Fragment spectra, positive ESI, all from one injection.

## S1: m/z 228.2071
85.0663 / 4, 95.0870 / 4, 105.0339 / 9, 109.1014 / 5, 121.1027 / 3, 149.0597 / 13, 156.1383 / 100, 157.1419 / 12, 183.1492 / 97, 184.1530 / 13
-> Ion formula probably C12H26N3O+. This spectrum alone may not be enough to confirm it. Confidence 0.71. Retention time: 2.9 min.
Peak formulas, by exact mass: 183.1492 = C10H19N2O+ (loss of C2H7N) | 156.1383 = C9H18NO+ (loss of C3H8N2) | 109.1014 = C8H13+ | 105.0339 = C7H5O+

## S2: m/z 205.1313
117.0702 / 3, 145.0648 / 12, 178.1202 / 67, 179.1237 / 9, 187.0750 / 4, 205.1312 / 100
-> Ion formula probably C10H18N2NaO+. Confidence 0.83. Retention time: 2.9 min.
Peak formulas, by exact mass: 205.1312 = precursor | 178.1202 = C9H17NNaO+ (loss of HCN)

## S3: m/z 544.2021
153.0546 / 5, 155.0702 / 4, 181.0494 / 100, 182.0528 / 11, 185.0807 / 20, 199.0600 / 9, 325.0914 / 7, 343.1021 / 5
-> Tentatively COc1cc(C(=O)OCC2OC(Oc3cc(OC)c(OC)c(OC)c3)C(O)C(O)C2O)cc(OC)c1O or a related isomer (C24H30O13, [M+NH4]+). Class: Tannins. Confidence 0.53. Retention time: 2.9 min.
Candidates for C24H30O13 [M+NH4]+, with the chance of each: 0.38 COc1cc(C(=O)OCC2OC(Oc3cc(OC)c(OC)c(OC)c3)C(O)C(O)C2O)cc(OC)c1O | 0.62 not listed
Peak formulas, by exact mass: 343.1021 = C15H19O9+ | 325.0914 = C15H17O8+ | 199.0600 = C9H11O5+ | 185.0807 = C9H13O4+ | 181.0494 = C9H9O4+ | 155.0702 = C8H11O3+ | 153.0546 = C8H9O3+

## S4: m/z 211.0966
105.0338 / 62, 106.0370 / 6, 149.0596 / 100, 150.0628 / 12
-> [M+H]+ of C11H14O4, probably 2-(2-Hydroxyethoxy)ethyl benzoate, O=C(OCCOCCO)c1ccccc1. Class: Benzene and substituted derivatives. Confidence 0.76. Retention time: 3.0 min.
Candidates for C11H14O4 [M+H]+, with the chance of each: 0.76 2-(2-Hydroxyethoxy)ethyl benzoate, O=C(OCCOCCO)c1ccccc1 | 0.24 not listed
Peak formulas, by exact mass: 149.0596 = C9H9O2+ (*CCOC(=O)c1ccccc1) | 105.0338 = C7H5O+ benzoyl

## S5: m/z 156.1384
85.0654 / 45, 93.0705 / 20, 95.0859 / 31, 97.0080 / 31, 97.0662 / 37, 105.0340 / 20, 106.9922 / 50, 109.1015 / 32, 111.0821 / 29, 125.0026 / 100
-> The ion is C9H18NO+. Much of the strong signal is not assigned to this ion. Retention time: 3.0 min.

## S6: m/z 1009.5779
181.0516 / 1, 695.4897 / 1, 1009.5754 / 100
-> Ion formula probably C44H90NaO23+. This ion alone may not settle the call. Retention time: 3.0 min.

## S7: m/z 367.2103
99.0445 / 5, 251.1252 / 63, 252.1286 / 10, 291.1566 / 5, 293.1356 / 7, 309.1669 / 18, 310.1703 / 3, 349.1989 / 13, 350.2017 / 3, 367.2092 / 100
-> Reads as magnesium adduct ion (MgC16H36O5Cl+). Confidence 0.67. Retention time: 3.0 min.

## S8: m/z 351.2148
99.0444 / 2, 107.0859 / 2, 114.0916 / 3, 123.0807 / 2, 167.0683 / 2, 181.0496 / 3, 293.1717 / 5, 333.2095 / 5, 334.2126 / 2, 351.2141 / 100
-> Small ions: 123.0807 C8H11O+, 114.0916 C6H12NO+, 107.0859 C8H11+, 99.0444 C5H7O2+. Retention time: 3.0 min.

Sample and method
Organism listed for the study: Homo sapiens
Instrument: Q Exactive
Preparation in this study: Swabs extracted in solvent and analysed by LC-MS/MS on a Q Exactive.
Material: car surface swab
Project: MS Group 3 through 3
